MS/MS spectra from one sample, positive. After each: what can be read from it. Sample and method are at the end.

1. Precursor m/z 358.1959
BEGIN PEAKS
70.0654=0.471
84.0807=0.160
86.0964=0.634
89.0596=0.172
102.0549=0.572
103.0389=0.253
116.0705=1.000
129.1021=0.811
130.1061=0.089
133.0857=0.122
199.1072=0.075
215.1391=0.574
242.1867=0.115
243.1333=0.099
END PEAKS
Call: [M+H]+ of C16H27N3O6; a weak lead is Ile-Glu-Pro, CCC(C)C(N)C(=O)NC(CCC(=O)O)C(=O)N1CCCC1C(=O)O or something close to it. (p = 0.52). Elutes at 118 s.
Structure candidates for C16H27N3O6 [M+H]+, most likely first: Ile-Glu-Pro, CCC(C)C(N)C(=O)NC(CCC(=O)O)C(=O)N1CCCC1C(=O)O 26%; Leu-Glu-Pro, CC(C)CC(N)C(=O)NC(CCC(=O)O)C(=O)N1CCCC1C(=O)O 8%; something else 66%
Annotated peaks: 243.1333: C11H19N2O4+; 242.1867: C12H24N3O2+; 215.1391: C10H19N2O3+; 199.1072: C9H15N2O3+; 133.0857: C6H13O3+; 129.1021: C6H13N2O+; 116.0705: C5H10NO2+; 103.0389: C4H7O3+; 102.0549: C4H8NO2+; 89.0596: C4H9O2+; 86.0964: C5H12N+; 84.0807: C5H10N+; 70.0654: C4H8N+

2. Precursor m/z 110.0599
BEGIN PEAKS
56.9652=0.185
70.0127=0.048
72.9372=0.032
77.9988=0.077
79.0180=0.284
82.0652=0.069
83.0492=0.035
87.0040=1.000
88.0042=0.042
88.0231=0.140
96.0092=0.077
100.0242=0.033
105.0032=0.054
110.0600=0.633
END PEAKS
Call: Ion formula C6H8NO+; adduct and structure open. Possibly formed in the source. Some main peaks are unassigned, so the spectrum may be mixed. Elutes at 120 s.

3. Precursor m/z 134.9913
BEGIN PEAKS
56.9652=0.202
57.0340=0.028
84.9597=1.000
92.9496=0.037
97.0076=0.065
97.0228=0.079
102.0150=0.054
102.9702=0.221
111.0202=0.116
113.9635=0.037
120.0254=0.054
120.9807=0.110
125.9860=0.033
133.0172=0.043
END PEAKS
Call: Likely inorganic or metal-containing ion. This scan alone may not settle the call. (p = 0.78). Elutes at 120 s.

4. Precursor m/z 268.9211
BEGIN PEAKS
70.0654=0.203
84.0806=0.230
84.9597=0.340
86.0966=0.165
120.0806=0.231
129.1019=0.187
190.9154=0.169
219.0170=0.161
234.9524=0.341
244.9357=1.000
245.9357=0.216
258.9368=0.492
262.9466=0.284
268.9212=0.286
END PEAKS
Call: Likely inorganic or metal-containing ion. (p = 0.80). Elutes at 120 s.

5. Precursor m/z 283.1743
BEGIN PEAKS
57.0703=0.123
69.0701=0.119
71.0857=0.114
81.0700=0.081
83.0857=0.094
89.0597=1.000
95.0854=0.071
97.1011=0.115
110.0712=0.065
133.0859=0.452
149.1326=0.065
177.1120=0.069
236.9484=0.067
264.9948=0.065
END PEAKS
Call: [M+H]+ of C12H26O7; probably Hexaethylene glycol, OCCOCCOCCOCCOCCOCCO or a near isomer. (p = 0.76). Elutes at 121 s.
Structure candidates for C12H26O7 [M+H]+, most likely first: Hexaethylene glycol, OCCOCCOCCOCCOCCOCCO 49%; something else 51%
Annotated peaks: 177.1120: C8H17O4+; 149.1326: C11H17+; 133.0859: C6H13O3+; 97.1011: C7H13+; 95.0854: C7H11+; 89.0597: C4H9O2+; 83.0857: C6H11+; 81.0700: C6H9+; 71.0857: C5H11+; 69.0701: C5H9+; 57.0703: C4H9+

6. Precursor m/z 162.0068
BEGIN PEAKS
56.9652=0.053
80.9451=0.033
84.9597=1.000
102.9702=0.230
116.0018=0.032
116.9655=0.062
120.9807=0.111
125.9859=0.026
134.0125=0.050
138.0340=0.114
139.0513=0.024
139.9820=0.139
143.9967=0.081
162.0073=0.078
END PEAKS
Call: Likely metal adduct ion. (p = 0.64). Elutes at 121 s.

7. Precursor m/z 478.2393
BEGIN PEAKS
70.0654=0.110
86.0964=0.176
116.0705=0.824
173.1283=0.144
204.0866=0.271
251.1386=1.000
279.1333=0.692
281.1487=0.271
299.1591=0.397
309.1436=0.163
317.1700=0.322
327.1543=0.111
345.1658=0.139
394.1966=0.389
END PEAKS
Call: Ion C20H36N3O10+, likely [M+H]+ of C20H35N3O10; structure open. (p = 0.81). Elutes at 121 s.
Structure candidates for C20H35N3O10 [M+H]+, most likely first: CC(C)CC(NC(=O)C(CO)NCC(=O)C(O)C(O)C(O)CO)C(=O)N1CCCC1C(=O)O (in silico) 7%; CCC(C)C(NC(=O)C(CO)NCC(=O)C(O)C(O)C(O)CO)C(=O)N1CCCC1C(=O)O (in silico) 3%; something else 90%
Annotated peaks: 394.1966: C19H28N3O6+; 345.1658: C15H25N2O7+; 327.1543: C15H23N2O6+; 317.1700: C14H25N2O6+; 299.1591: C14H23N2O5+; 281.1487: C14H21N2O4+; 251.1386: C13H19N2O3+; 204.0866: C8H14NO5+; 173.1283: C8H17N2O2+; 116.0705: C5H10NO2+; 86.0964: C5H12N+; 70.0654: C4H8N+

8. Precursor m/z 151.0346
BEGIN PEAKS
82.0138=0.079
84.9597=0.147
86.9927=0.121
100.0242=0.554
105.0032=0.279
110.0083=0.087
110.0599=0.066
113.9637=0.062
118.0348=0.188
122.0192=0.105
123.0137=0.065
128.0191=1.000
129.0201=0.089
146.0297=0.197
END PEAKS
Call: Probably not a sample metabolite as such: magnesium adduct ion, MgC5H7N2O2+. This scan alone may not settle the call. (p = 0.75). Elutes at 121 s.

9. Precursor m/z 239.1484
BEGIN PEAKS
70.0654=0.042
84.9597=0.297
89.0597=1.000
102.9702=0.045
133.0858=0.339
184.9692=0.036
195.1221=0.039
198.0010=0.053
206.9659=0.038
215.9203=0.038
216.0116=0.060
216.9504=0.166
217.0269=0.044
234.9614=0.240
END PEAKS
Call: [M+H]+ of C10H22O6, probably pentaethylene glycol, OCCOCCOCCOCCOCCO. Class: Organooxygen compounds. (p = 0.85). Elutes at 122 s.
Structure candidates for C10H22O6 [M+H]+, most likely first: pentaethylene glycol, OCCOCCOCCOCCOCCO 85%; something else 15%
Annotated peaks: 133.0858: C6H13O3+ (piece *CCOCCOCCO); 89.0597: C4H9O2+ (piece *CCOCCO)

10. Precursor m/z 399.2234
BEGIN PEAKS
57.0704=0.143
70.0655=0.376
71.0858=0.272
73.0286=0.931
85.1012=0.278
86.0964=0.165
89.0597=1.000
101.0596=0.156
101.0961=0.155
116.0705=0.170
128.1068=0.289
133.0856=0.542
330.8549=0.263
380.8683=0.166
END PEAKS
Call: Formula candidates: C18H31N4O6+ 0.10. By mass alone: 116.0705 C5H10NO2+, 101.0961 C6H13O+, 89.0597 C4H9O2+, 86.0964 C5H12N+, 85.1012 C6H13+, 73.0286 C3H5O2+, 71.0858 C5H11+, 70.0655 C4H8N+, 57.0704 C4H9+. Elutes at 123 s.

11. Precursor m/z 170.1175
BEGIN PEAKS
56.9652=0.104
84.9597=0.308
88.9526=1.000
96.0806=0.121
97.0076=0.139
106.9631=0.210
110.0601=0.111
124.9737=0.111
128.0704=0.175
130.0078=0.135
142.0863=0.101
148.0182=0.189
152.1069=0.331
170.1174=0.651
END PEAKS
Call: Ion formula probably C9H16NO2+. Some main peaks are unassigned, so the spectrum may be mixed. Elutes at 123 s.

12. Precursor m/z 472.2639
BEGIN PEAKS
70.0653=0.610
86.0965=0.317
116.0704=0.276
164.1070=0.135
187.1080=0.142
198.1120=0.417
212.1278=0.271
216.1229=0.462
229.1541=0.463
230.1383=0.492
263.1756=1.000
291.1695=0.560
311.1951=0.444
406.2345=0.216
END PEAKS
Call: Formula candidates: C22H38N3O8+ 0.18. By mass alone: 164.1070 C10H14NO+, 116.0704 C5H10NO2+, 86.0965 C5H12N+, 70.0653 C4H8N+. Elutes at 124 s.

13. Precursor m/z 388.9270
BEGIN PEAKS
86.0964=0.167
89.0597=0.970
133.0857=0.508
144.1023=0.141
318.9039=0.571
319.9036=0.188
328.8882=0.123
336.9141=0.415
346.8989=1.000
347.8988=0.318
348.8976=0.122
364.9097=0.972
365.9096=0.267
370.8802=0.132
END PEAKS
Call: Likely inorganic or metal-containing ion. (p = 0.80). Elutes at 126 s.

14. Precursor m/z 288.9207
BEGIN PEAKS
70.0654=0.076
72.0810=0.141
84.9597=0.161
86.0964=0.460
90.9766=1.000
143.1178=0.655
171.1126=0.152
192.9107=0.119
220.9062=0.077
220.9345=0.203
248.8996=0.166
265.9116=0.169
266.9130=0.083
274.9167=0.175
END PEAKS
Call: Likely inorganic or metal-containing ion. This scan alone may not settle the call. (p = 0.77). Elutes at 128 s.

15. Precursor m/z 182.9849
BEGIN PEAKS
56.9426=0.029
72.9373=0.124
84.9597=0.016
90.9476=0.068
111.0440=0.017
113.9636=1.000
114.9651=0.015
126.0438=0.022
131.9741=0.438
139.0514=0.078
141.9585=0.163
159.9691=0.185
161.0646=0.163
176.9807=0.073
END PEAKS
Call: Likely inorganic or metal-containing ion. (p = 0.80). Elutes at 128 s.

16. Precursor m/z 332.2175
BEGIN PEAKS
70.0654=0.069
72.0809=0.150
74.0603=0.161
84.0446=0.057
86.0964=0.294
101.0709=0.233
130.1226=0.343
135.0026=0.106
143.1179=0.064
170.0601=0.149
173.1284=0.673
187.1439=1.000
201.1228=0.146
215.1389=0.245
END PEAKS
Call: Ion C15H30N3O5+, likely [M+H]+ of C15H29N3O5; structure open. (p = 0.94). Elutes at 129 s.
Structure candidates for C15H29N3O5 [M+H]+, most likely first: Thr-Val-Leu, CC(C)CC(NC(=O)C(NC(=O)C(N)C(C)O)C(C)C)C(=O)O 20%; Thr-Val-Ile, CCC(C)C(NC(=O)C(NC(=O)C(N)C(C)O)C(C)C)C(=O)O 14%; something else 66%
Annotated peaks: 215.1389: C10H19N2O3+; 201.1228: C9H17N2O3+; 187.1439: C9H19N2O2+; 173.1284: C8H17N2O2+; 170.0601: C11H8NO+; 143.1179: C7H15N2O+; 135.0026: C2H3N2O5+; 130.1226: C7H16NO+; 101.0709: C4H9N2O+; 86.0964: C5H12N+; 84.0446: C4H6NO+; 74.0603: C3H8NO+; 72.0809: C4H10N+; 70.0654: C4H8N+

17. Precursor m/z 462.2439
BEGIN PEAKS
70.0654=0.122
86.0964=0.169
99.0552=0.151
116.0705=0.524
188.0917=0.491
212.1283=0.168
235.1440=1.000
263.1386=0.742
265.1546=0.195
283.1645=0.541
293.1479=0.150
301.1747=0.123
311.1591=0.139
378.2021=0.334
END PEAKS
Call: Ion C20H36N3O9+, likely [M+H]+ of C20H35N3O9; structure open. (p = 0.87). Elutes at 130 s.
Structure candidates for C20H35N3O9 [M+H]+, most likely first: CC(C)CC(NC(=O)C(C)NCC(=O)C(O)C(O)C(O)CO)C(=O)N1CCCC1C(=O)O (in silico) 7%; CCC(C)C(NC(=O)C(C)NCC(=O)C(O)C(O)C(O)CO)C(=O)N1CCCC1C(=O)O (in silico) 5%; something else 88%
Annotated peaks: 378.2021: C19H28N3O5+; 311.1591: C15H23N2O5+; 301.1747: C14H25N2O5+; 283.1645: C14H23N2O4+; 265.1546: C14H21N2O3+; 235.1440: C13H19N2O2+; 212.1283: C11H18NO3+; 188.0917: C8H14NO4+; 116.0705: C5H10NO2+; 99.0552: C4H7N2O+; 86.0964: C5H12N+; 70.0654: C4H8N+

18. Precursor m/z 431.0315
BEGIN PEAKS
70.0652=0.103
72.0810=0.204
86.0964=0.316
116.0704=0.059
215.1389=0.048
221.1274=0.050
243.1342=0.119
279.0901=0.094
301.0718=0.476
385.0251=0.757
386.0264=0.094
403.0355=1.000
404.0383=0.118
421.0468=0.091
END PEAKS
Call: Formula candidates: C14H15N4O8S2+ 0.26. Precursor loses CO to 403.0355, CH2O2 to 385.0251. By mass alone: 116.0704 C5H10NO2+, 86.0964 C5H12N+, 72.0810 C4H10N+, 70.0652 C4H8N+. Elutes at 131 s.

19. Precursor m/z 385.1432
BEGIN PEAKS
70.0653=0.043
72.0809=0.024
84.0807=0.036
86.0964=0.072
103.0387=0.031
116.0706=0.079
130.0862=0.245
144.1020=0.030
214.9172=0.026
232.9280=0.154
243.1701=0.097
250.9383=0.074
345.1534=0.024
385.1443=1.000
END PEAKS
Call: Ion formula probably C17H25N2O6S+. (p = 0.58). Elutes at 132 s.
Structure candidates for C17H24N2O6S [M+H]+, most likely first: CCN(CC)S(=O)(=O)c1ccc(O)c(C(=O)OCC(=O)N2CCCC2)c1 38%; something else 62%
Annotated peaks: 385.1443: C17H25N2O6S+ (precursor); 144.1020: C7H14NO2+; 130.0862: C6H12NO2+; 116.0706: C5H10NO2+; 103.0387: C4H7O3+; 86.0964: C5H12N+; 84.0807: C5H10N+; 72.0809: C4H10N+; 70.0653: C4H8N+

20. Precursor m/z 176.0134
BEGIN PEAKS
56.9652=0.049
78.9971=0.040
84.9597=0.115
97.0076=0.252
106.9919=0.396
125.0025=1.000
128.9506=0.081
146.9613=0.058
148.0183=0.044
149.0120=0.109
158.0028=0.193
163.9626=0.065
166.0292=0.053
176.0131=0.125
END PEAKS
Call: Probably not a sample metabolite as such: calcium adduct ion, CaC6H6N3O+. (p = 0.83). Elutes at 133 s.

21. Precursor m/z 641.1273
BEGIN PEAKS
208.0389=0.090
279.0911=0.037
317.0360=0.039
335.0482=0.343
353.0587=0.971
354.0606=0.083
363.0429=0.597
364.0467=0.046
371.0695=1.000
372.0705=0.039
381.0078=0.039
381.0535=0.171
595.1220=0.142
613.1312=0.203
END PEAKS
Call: Precursor loses CO to 613.1312, CH2O2 to 595.1220. Elutes at 133 s.

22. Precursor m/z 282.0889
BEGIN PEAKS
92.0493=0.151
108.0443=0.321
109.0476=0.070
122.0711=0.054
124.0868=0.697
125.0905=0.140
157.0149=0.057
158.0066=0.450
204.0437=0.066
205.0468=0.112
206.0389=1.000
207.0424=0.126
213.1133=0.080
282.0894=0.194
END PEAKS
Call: By mass alone: 124.0868 C6H10N3+, 122.0711 C6H8N3+, 92.0493 C6H6N+. Elutes at 134 s.

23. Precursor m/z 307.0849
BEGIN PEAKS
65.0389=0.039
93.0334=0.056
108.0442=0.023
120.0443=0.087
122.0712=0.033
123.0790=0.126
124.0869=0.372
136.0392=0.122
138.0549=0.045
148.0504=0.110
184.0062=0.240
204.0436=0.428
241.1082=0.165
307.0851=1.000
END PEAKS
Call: [M+H]+ of C13H14N4O3S, probably Cc1cc(C)nc(NS(=O)(=O)c2ccc(NC=O)cc2)n1. Class: Benzene and substituted derivatives. (p = 0.73). Elutes at 134 s.
Structure candidates for C13H14N4O3S [M+H]+, most likely first: Cc1cc(C)nc(NS(=O)(=O)c2ccc(NC=O)cc2)n1 73%; something else 27%
Annotated peaks: 307.0851: C13H15N4O3S+ (precursor); 241.1082: C13H13N4O+; 204.0436: C6H10N3O3S+; 184.0062: C7H6NO3S+ (piece *S(=O)(=O)c1ccc(NC=O)cc1); 148.0504: C7H6N3O+; 138.0549: C7H8NO2+; 136.0392: C7H6NO2+; 124.0869: C6H10N3+ (piece *Nc1nc(C)cc(C)n1); 123.0790: C6H9N3+•; 122.0712: C6H8N3+ (piece *Nc1nc(C)cc(C)n1); 120.0443: C7H6NO+ (piece *c1ccc(NC=O)cc1); 108.0442: C6H6NO+; 93.0334: C6H5O+; 65.0389: C5H5+

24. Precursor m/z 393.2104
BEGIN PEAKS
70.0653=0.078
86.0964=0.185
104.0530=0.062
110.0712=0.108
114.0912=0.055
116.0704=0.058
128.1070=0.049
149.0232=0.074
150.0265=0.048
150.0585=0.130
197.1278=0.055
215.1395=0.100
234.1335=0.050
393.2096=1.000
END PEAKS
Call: By mass alone: 128.1070 C7H14NO+, 116.0704 C5H10NO2+, 110.0712 C5H8N3+, 86.0964 C5H12N+, 70.0653 C4H8N+. Elutes at 135 s.

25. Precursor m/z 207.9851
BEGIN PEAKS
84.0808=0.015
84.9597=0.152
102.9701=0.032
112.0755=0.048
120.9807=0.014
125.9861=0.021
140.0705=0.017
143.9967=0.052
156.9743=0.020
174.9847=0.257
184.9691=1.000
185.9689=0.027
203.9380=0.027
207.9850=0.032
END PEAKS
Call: Likely inorganic or metal-containing ion. (p = 0.80). Elutes at 135 s.

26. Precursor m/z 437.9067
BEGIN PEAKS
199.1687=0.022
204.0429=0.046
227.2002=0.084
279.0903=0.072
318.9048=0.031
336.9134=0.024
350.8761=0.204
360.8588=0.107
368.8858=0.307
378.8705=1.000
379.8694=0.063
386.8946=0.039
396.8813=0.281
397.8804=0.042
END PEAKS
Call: Likely inorganic or metal-containing ion. (p = 0.80). Elutes at 135 s.

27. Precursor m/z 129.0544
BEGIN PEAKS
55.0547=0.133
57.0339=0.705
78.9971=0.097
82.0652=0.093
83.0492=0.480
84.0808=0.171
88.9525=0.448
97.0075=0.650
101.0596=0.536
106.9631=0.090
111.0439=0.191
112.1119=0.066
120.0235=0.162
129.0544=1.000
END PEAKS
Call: Precursor loses H2O to 111.0439, CO to 101.0596, CH2O2 to 83.0492, C2H2O3 to 55.0547. By mass alone: 83.0492 C5H7O+, 57.0339 C3H5O+, 55.0547 C4H7+. Elutes at 135 s.

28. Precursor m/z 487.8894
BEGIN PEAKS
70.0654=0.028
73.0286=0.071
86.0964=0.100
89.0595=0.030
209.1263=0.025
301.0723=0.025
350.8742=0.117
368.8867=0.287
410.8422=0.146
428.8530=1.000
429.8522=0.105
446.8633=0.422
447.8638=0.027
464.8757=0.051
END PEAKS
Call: Likely inorganic or metal-containing ion. (p = 0.80). Elutes at 136 s.

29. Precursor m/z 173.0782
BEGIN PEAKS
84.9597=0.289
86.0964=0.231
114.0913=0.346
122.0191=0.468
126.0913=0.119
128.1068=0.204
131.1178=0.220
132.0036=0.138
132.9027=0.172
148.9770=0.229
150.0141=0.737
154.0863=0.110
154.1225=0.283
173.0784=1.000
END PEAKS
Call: No confident match or formula. Elutes at 137 s.

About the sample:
Acquired on: Q Exactive
Study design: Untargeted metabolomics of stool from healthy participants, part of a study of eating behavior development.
Run type: blank
Method: C18 RP-UHPLC, Q Exactive, positive mode
Dataset: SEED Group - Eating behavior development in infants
